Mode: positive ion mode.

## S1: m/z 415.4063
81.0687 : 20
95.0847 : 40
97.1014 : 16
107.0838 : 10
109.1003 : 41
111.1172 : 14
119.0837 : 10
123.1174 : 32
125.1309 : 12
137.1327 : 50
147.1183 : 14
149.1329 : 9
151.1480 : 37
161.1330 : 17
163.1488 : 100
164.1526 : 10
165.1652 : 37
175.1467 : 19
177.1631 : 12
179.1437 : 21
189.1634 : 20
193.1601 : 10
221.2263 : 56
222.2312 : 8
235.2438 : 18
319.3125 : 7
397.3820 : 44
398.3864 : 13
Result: Small ions: 165.1652 C12H21+, 137.1327 C10H17+, 125.1309 C9H17+, 123.1174 C9H15+, 111.1172 C8H15+, 97.1014 C7H13+. Formula candidates: C28H51N2+ (86% of fragment height). Elutes at 1055 s.

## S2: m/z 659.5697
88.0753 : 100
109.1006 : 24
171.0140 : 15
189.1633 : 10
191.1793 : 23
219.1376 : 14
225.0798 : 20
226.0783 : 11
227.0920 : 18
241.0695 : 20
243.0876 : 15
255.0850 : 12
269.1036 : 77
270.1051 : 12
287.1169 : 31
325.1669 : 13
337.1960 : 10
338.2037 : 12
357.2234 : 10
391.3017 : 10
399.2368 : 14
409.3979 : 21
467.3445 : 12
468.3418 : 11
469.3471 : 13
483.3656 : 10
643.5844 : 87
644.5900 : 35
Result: Small ions: 88.0753 C4H10NO+. Elutes at 1059 s.

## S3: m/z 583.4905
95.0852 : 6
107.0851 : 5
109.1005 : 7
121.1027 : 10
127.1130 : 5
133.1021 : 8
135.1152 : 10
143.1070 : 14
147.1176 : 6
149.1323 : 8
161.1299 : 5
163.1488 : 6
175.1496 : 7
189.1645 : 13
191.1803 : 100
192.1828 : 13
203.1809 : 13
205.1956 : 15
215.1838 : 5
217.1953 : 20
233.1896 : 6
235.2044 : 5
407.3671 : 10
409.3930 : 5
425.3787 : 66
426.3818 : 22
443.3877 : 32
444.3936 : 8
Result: Small ions: 127.1130 C8H15O+. Elutes at 1065 s.

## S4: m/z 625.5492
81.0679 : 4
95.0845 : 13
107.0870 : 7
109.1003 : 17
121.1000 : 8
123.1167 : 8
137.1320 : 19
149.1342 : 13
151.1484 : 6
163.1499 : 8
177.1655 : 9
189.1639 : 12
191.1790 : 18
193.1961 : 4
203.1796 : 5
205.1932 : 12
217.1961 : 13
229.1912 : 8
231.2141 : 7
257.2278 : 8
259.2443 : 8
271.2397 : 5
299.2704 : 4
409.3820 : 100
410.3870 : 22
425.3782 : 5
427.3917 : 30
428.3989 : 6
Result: Small ions: 151.1484 C11H19+, 107.0870 C8H11+. Elutes at 1066 s.

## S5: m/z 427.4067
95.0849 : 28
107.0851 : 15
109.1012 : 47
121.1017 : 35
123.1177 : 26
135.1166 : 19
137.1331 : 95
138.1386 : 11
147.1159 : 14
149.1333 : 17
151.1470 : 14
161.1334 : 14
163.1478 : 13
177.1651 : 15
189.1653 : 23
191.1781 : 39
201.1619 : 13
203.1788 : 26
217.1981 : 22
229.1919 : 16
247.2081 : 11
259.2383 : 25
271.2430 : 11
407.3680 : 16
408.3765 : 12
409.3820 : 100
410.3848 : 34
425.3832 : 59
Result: Small ions: 137.1331 C10H17+, 123.1177 C9H15+. Elutes at 1068 s.

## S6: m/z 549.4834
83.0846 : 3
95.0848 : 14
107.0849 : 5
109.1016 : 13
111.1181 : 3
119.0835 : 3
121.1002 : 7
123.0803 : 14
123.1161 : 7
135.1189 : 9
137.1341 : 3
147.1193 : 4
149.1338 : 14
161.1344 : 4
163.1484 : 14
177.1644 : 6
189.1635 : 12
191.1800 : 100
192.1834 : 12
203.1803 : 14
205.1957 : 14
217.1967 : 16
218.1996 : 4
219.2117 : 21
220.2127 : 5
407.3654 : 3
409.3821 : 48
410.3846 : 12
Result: Small ions: 109.1016 C8H13+. Elutes at 1068 s.

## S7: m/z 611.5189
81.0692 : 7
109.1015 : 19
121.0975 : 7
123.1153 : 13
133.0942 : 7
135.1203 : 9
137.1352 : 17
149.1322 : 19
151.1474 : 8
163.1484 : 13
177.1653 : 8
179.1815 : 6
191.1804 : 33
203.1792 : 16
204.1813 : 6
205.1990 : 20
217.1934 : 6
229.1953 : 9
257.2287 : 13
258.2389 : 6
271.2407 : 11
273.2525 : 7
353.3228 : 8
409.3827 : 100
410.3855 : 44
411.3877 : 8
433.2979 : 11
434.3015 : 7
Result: Small ions: 109.1015 C8H13+. Elutes at 1069 s.

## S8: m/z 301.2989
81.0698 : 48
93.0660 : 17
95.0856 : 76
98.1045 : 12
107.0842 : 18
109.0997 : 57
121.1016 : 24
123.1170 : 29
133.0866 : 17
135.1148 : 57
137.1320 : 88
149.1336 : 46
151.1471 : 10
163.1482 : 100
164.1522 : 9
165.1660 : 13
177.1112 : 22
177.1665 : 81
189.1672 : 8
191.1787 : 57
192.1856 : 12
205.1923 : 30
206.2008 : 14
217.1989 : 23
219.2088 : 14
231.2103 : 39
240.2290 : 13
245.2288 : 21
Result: Unknown. Elutes at 1070 s.

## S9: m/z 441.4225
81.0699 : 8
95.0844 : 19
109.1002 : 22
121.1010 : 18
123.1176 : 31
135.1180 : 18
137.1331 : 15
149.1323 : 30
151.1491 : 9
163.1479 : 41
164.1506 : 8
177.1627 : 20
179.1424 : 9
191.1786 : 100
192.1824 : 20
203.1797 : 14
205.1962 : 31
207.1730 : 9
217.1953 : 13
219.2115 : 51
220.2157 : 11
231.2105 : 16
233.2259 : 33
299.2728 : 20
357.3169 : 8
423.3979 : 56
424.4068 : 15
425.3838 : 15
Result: Small ions: 151.1491 C11H19+, 137.1331 C10H17+, 135.1180 C10H15+, 123.1176 C9H15+. Elutes at 1074 s.

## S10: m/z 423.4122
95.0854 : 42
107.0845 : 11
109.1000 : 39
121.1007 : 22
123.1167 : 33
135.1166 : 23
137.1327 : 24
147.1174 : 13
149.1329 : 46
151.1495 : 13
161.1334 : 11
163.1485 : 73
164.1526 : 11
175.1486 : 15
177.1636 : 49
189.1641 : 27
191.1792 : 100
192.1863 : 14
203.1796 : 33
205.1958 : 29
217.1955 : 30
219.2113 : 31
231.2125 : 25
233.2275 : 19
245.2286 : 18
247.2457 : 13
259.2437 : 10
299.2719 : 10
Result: Small ions: 151.1495 C11H19+. Elutes at 1075 s.

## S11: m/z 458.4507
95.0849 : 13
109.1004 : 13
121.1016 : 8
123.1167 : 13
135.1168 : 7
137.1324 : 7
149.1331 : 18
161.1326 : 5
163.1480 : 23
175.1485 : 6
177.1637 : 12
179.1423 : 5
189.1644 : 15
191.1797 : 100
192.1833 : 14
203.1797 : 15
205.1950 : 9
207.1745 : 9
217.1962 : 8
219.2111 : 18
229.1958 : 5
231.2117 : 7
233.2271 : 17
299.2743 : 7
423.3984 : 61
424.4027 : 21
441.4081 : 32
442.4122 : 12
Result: No confident match or formula. Elutes at 1076 s.

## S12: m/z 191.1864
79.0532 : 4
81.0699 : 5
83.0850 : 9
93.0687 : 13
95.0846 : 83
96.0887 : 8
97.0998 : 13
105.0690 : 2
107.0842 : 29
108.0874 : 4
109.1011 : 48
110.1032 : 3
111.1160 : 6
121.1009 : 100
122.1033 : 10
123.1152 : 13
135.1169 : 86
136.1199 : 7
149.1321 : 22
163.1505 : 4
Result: Not annotated. Elutes at 1078 s.

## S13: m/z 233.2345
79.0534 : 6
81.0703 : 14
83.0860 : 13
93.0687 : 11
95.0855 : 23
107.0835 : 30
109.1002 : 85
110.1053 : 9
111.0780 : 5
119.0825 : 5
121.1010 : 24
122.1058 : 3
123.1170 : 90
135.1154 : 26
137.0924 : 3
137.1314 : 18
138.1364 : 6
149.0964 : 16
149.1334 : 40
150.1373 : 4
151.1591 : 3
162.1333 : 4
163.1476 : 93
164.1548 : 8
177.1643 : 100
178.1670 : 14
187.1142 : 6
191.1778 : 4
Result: No annotation. Elutes at 1080 s.

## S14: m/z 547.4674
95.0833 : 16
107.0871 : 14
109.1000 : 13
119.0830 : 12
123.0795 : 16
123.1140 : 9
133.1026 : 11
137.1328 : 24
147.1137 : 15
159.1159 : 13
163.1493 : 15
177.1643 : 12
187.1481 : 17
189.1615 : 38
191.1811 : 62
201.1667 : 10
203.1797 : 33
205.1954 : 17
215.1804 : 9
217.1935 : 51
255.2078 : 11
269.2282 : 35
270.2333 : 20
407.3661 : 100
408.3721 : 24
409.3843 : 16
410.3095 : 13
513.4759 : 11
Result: Losses from the precursor: H2S to 513.4759. Small ions: 137.1328 C10H17+, 107.0871 C8H11+. Elutes at 1080 s.

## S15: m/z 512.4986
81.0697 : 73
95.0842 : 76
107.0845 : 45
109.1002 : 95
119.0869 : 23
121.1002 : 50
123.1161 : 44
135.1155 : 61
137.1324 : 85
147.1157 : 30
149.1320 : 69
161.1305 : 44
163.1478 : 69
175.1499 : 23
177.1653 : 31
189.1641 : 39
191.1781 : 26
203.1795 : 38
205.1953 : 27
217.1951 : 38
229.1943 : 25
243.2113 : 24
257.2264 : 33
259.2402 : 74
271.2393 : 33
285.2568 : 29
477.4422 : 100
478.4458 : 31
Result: C32H66NO3+; most likely C32H62O3 as [M+NH4]+. No structure assigned. This scan alone may not settle the call. Confidence 0.71. Elutes at 1082 s.
Annotated peaks: 81.0697 C6H9+ | 95.0842 C7H11+ | 107.0845 C8H11+ | 109.1002 C8H13+ | 119.0869 C9H11+ | 123.1161 C9H15+ | 135.1155 C10H15+ | 137.1324 C10H17+ | 147.1157 C11H15+ | 161.1305 C12H17+ | 175.1499 C13H19+ | 177.1653 C13H21+ | 189.1641 C14H21+ | 203.1795 C15H23+ | 205.1953 C15H25+ | 217.1951 C16H25+ | 229.1943 C17H25+ | 243.2113 C18H27+ | 257.2264 C19H29+ | 259.2402 C19H31+ | 271.2393 C20H31+

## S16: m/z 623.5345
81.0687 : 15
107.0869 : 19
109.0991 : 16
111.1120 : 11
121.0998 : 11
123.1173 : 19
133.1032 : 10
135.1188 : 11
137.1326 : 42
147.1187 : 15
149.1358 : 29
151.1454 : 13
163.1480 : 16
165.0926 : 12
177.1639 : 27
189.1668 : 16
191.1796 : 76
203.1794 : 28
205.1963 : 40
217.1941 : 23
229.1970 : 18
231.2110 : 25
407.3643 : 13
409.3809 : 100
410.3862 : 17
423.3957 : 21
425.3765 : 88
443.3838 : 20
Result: Best ion formula, uncertain: C37H71N2O5+. Another ion of the same compound would help confirm this. Confidence 0.54. Elutes at 1088 s.
Annotated peaks: 81.0687 C6H9+ | 107.0869 C8H11+ | 109.0991 C8H13+ | 123.1173 C9H15+ | 137.1326 C10H17+ | 165.0926 C10H13O2+ | 177.1639 C13H21+ | 203.1794 C15H23+ | 205.1963 C15H25+ | 217.1941 C16H25+ | 229.1970 C17H25+ | 231.2110 C17H27+ | 407.3643 C25H47N2O2+ | 409.3809 C25H49N2O2+ | 423.3957 C26H51N2O2+ | 425.3765 C25H49N2O3+ | 443.3838 C25H51N2O4+

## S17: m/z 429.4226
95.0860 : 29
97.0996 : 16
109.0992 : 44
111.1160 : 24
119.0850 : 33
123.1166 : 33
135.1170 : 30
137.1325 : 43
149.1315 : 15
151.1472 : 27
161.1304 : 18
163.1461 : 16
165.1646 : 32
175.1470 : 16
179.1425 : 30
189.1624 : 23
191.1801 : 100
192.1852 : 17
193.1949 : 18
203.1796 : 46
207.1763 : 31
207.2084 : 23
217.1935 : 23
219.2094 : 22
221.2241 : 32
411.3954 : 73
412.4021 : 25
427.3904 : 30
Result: Small ions: 165.1646 C12H21+, 111.1160 C8H15+, 97.0996 C7H13+, 95.0860 C7H11+. Elutes at 1097 s.

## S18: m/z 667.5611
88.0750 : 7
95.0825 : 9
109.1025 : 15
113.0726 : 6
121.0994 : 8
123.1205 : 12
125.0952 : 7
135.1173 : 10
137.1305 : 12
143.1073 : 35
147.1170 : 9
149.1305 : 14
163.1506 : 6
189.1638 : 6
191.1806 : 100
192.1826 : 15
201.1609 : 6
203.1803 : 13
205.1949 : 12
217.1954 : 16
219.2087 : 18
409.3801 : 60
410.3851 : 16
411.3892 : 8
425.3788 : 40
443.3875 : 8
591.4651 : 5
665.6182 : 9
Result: Best ion formula, uncertain: C44H75O4+. This scan alone may not settle the call. Confidence 0.64. Elutes at 1102 s.
Annotated peaks: 109.1025 C8H13+ | 125.0952 C8H13O+ | 135.1173 C10H15+ | 137.1305 C10H17+ | 143.1073 C8H15O2+ | 147.1170 C11H15+ | 189.1638 C14H21+ | 203.1803 C15H23+ | 205.1949 C15H25+ | 217.1954 C16H25+ | 219.2087 C16H27+ | 409.3801 C30H49+ | 425.3788 C30H49O+ | 443.3875 C30H51O2+

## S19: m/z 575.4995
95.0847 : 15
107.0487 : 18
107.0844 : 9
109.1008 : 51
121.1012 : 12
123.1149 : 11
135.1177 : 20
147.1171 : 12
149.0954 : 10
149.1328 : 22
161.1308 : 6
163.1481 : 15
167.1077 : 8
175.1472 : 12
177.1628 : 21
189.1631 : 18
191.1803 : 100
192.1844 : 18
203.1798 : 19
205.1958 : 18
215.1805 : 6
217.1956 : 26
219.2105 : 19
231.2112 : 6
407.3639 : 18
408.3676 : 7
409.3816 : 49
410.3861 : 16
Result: Small ions: 135.1177 C10H15+. Elutes at 1102 s.

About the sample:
Species: Euphorbia globosa
Instrument: Maxis II q-TOF
Preparation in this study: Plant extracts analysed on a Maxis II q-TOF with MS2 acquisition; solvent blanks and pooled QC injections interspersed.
Project: Various plant parts
